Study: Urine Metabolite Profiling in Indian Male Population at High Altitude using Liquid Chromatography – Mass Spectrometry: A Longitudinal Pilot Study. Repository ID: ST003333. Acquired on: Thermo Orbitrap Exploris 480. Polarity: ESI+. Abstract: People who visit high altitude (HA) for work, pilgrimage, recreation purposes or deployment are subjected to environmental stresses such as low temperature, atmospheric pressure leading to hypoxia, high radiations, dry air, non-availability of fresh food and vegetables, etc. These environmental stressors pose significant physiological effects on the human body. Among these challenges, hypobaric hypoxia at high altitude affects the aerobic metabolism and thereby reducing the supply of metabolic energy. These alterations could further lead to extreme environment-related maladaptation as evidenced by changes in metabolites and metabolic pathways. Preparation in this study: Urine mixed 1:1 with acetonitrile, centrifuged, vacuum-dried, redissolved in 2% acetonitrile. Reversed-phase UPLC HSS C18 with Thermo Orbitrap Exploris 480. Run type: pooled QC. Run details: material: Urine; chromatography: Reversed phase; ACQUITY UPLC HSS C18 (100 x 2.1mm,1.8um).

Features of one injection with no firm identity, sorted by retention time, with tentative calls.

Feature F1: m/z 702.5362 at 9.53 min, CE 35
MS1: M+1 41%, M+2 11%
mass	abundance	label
87.0441	974	C4H7O2+
89.0597	9999	C4H9O2+
90.0631	319
130.0864	227
131.0704	266
133.0859	5239	C6H13O3+
134.0895	242
177.1124	612	C8H17O4+
184.0736	217
355.0699	253
359.0285	218
Assignment: Tentative composition C35H76NO12+. Confidence 0.58.
Possible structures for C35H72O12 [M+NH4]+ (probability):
  CCCCCCCCCCCCCOCCOCCOCCOCCOCCOCCOCCOCCOCCOCCOCCO 0.41
  not listed 0.59

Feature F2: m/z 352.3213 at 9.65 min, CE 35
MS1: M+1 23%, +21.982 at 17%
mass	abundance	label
57.0699	1511	C4H9+
67.0542	4716	C5H7+
69.0699	2556	C5H9+
71.0856	1369	C5H11+
81.0699	8246	C6H9+
83.0855	2805	C6H11+
95.0856	9999	C7H11+
96.0889	933
97.1012	2040	C7H13+
109.1012	4938	C8H13+
121.1010	1500	C9H13+
123.1169	3872	C9H15+
135.1168	1224	C10H15+
137.1326	1482	C10H17+
141.1276	1034	C9H17O+
161.1328	930	C12H17+ loss of C10H25NO2
317.2834	1468	C22H37O+ loss of H2O + NH3
335.2945	3718	C22H39O2+ loss of NH3
Assignment: A weak lead: FA 22:3, C22H38O2, [M+NH4]+. Confidence 0.50.

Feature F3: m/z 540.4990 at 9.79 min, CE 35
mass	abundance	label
60.0602	311
88.0757	619	C4H10NO+
89.0597	1230
102.0914	431	C5H12NO+
133.0860	715
256.2636	9999	C16H34NO+
257.2670	1566
270.2792	894	C17H36NO+
274.2742	688	C16H36NO2+
283.2633	4633	C18H35O2+
284.2652	926
284.2948	4895	C18H38NO+
285.2984	917
297.2791	657	C19H37O2+
302.3050	346
311.2945	8075	C20H39O2+
312.2980	1506
Assignment: Tentative composition C33H66NO4+. Confidence 0.78. The spectrum may be mixed.

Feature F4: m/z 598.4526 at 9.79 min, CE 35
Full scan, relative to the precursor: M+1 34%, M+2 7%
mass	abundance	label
73.0284	9560	C3H5O2+
74.0317	246
87.0441	510	C4H7O2+
89.0597	9999	C4H9O2+
90.0630	300
103.0390	204
114.0661	1080
117.0546	260
130.0862	210
133.0859	5683	C6H13O3+
134.0893	324
177.1121	897	C8H17O4+
Assignment: Tentative composition C30H64NO10+. Confidence 0.60.
Possible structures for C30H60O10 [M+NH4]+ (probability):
  CCCCCCCCCCCCCC(=O)OCCOCCOCCOCCOCCOCCOCCOCCO 0.16
  CCCCCCCCCCCCOCCOCCOCCOCCOCCOCCOCCOCCOC(C)=O 0.03
  not listed 0.81

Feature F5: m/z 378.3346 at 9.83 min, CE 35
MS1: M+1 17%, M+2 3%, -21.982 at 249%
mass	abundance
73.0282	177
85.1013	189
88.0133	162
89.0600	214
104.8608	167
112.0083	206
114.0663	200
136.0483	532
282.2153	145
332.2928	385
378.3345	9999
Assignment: Composition C22H45NNaO2+; not identified further. This ion alone may not settle the call.

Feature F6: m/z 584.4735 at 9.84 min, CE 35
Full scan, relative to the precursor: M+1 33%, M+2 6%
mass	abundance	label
87.0440	388
89.0597	9999	C4H9O2+
90.0630	425
133.0860	5683	C6H13O3+
134.0892	299
177.1123	710	C8H17O4+
256.2636	662	C16H34NO+
Assignment: Tentatively CCCCCCCCCCCCCCOCCOCCOCCOCCOCCOCCOCCOCCO or a related isomer (C30H62O9, [M+NH4]+). Likely class: Organooxygen compounds. Confidence 0.59.
Possible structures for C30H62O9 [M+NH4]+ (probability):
  CCCCCCCCCCCCCCOCCOCCOCCOCCOCCOCCOCCOCCO 0.59
  not listed 0.41

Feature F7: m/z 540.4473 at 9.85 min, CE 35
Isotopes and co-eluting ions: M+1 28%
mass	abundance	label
87.0442	358
89.0597	9999
90.0630	302
133.0859	5839
134.0893	296
177.1122	912
256.2636	901	C16H34NO+
283.2634	972	C18H35O2+
284.2574	435
284.2951	763	C18H38NO+
311.2949	756
Assignment: Tentatively CCCCCCCCCCCCCCOCCOCCOCCOCCOCCOCCOCCO or a related isomer (C28H58O8, [M+NH4]+). Likely class: Organooxygen compounds. Confidence 0.56.
Possible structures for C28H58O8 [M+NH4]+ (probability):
  CCCCCCCCCCCCCCOCCOCCOCCOCCOCCOCCOCCO 0.56
  not listed 0.44

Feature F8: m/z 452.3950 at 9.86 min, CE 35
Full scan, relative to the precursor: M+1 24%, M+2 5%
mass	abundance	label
57.0699	227
71.0855	218
89.0597	9999
90.0632	318
133.0859	5688
134.0894	322
151.0965	477	C6H15O4+
177.1126	617
195.1230	522	C8H19O5+
239.1491	1462	C10H23O6+
Assignment: [M+NH4]+ of C24H50O6; probably CCCCCCCCCCCCCCOCCOCCOCCOCCOCCO or a near isomer. Likely class: Organooxygen compounds. Confidence 0.74.
Possible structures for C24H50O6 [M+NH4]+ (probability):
  CCCCCCCCCCCCCCOCCOCCOCCOCCOCCO 0.74
  not listed 0.26

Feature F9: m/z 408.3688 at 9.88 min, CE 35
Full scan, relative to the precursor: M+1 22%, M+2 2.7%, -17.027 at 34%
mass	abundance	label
57.0699	240
71.0854	226
89.0597	9999
90.0633	275
107.0703	828	C4H11O3+
130.0862	293
133.0860	4528
134.0894	334
151.0967	670	C6H15O4+
177.1124	582
195.1227	3357	C8H19O5+
196.1261	317
Assignment: Tentatively 2-[2-[2-(2-tetradecoxyethoxy)ethoxy]ethoxy]ethanol, CCCCCCCCCCCCCCOCCOCCOCCOCCO or a related isomer (C22H46O5, [M+NH4]+). Likely class: Organooxygen compounds. Confidence 0.65.
Possible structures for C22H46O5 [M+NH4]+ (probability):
  2-[2-[2-(2-tetradecoxyethoxy)ethoxy]ethoxy]ethanol, CCCCCCCCCCCCCCOCCOCCOCCOCCO 0.65
  not listed 0.35

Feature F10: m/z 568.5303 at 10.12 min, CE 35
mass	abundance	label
73.0284	829	C3H5O2+
88.0757	664	C4H10NO+
89.0598	461
102.0913	474	C5H12NO+
283.2633	8730	C18H35O2+
284.2582	2705	C17H34NO2+
284.2948	9838	C18H38NO+
285.2629	390
285.2982	1597
297.2790	1340	C19H37O2+
298.3105	1584	C19H40NO+
302.3046	591	C18H40NO2+
311.2946	9999	C20H39O2+
312.2924	2715
312.3262	8276	C20H42NO+
313.2946	467
313.3296	1722
330.3368	492	C20H44NO2+
Assignment: Likely formula C35H69NO4 ([M+H]+, ion C35H70NO4+). Confidence 0.72. The spectrum may be mixed.

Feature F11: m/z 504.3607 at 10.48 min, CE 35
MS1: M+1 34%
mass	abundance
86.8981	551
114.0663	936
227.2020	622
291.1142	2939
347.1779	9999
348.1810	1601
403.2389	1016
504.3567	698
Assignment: Formula candidates: C30H51NO3P+ (61% of fragment height). By mass alone: 114.0663 C4H8N3O+.

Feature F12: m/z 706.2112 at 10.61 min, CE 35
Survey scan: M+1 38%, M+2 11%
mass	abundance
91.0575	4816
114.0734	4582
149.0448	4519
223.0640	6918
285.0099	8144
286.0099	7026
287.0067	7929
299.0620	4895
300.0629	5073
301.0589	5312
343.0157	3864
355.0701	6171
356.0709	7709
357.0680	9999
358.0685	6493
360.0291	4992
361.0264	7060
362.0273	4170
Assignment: By mass alone: 149.0448 C5H9O5+.

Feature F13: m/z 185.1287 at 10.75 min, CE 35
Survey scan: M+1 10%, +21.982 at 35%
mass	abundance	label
98.0600	348
99.9692	359
100.0757	865	C5H10NO+ loss of C4H7NO
116.9720	384
117.9798	2118
125.1074	2196	C7H13N2+ loss of C2H4O2
126.0914	9999	C7H12NO+ loss of C2H5NO
127.0947	851
139.9880	528
140.9959	707
143.1180	1918	C7H15N2O+ loss of C2H2O
143.9590	301
185.1286	1876	C9H17N2O2+ precursor
Assignment: [M+H]+ of C9H16N2O2; best candidate, uncertain: N-[3-(2-oxopyrrolidin-1-yl)propyl]acetamide, CC(=O)NCCCN1CCCC1=O. Confidence 0.64.
Possible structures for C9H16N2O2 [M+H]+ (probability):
  N-[3-(2-oxopyrrolidin-1-yl)propyl]acetamide, CC(=O)NCCCN1CCCC1=O 0.64
  not listed 0.36

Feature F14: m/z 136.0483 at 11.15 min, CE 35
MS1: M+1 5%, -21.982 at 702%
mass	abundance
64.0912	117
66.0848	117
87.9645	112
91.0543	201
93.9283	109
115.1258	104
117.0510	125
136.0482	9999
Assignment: Composition C4H7N3NaO+; not identified further. This ion alone may not settle the call.

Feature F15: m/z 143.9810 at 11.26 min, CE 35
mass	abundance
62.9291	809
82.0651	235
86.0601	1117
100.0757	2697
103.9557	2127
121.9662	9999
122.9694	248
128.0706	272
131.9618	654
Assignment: Likely inorganic or metal-containing ion. Confidence 0.80. The spectrum may be mixed.

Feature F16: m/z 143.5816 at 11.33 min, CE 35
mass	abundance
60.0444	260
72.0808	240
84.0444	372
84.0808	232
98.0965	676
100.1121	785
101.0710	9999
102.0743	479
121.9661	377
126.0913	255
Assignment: Not annotated.

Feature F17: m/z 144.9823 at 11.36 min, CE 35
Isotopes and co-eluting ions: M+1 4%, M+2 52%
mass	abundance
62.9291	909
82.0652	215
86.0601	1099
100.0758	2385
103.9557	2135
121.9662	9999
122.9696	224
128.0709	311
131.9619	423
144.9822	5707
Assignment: Unassigned.

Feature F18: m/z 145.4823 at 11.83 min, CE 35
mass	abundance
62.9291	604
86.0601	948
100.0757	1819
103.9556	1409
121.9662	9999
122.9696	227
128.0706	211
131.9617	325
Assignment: No annotation.

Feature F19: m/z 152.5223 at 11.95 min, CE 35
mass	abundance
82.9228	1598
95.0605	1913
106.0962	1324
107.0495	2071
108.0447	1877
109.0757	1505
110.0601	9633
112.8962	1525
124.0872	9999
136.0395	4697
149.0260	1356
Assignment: Unassigned.

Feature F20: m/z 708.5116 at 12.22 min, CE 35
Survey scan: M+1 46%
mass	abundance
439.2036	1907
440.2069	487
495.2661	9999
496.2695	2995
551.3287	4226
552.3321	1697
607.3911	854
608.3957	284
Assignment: Formula candidates: C44H71NO4P+ (63% of fragment height).

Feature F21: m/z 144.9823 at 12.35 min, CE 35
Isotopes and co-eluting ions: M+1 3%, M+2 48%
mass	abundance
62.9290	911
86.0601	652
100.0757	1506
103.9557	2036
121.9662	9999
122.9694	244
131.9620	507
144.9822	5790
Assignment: Likely inorganic or metal-containing ion. Confidence 0.80.

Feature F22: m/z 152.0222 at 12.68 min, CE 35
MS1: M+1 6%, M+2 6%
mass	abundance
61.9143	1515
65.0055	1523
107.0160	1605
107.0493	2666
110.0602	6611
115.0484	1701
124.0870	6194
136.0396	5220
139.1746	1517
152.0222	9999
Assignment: Composition C4H7KN3O+; not identified further. This ion alone may not settle the call.

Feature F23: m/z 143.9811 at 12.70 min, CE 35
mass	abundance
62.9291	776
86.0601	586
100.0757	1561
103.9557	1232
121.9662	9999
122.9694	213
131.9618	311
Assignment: Likely inorganic or metal-containing ion. Confidence 0.80. The spectrum may be mixed.

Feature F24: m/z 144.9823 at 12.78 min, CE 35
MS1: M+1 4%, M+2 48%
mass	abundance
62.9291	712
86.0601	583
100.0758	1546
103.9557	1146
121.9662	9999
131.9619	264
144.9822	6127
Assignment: Likely inorganic or metal-containing ion. A better scan would help confirm this. Confidence 0.78.

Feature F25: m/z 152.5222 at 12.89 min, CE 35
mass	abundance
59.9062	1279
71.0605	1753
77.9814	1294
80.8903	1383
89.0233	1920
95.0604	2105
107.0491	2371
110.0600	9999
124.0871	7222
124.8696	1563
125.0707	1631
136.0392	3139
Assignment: Not annotated.
